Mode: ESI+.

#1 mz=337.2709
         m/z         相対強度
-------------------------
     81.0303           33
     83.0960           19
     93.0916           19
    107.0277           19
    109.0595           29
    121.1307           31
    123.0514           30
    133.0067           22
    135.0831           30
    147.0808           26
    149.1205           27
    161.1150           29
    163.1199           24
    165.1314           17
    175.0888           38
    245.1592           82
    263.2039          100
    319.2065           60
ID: Ion formula probably C21H37O3+. Much of the strong signal is not assigned to this ion. It comes off at 2376 s.

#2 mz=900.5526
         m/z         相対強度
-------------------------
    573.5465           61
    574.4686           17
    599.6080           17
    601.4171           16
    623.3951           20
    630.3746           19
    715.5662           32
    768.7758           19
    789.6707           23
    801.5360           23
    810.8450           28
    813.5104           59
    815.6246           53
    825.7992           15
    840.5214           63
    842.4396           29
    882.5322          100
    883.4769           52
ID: Ion formula probably C47H83NO13P+. This ion alone may not settle the call. It comes off at 2377 s.

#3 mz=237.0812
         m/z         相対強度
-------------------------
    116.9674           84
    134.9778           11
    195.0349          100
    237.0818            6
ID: Likely calcium adduct ion: CaC8H21O3S+. It comes off at 2380 s.

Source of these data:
Species: Mus musculus
Study design: Lipidomics of mouse lungs during normal postnatal development, comparing post-natal day 7, day 14 and adult animals. Lipid fractions from a modified Folch extraction were analysed by LC-MS/MS.
Strain: C57BL/6J
Material: lung
Method: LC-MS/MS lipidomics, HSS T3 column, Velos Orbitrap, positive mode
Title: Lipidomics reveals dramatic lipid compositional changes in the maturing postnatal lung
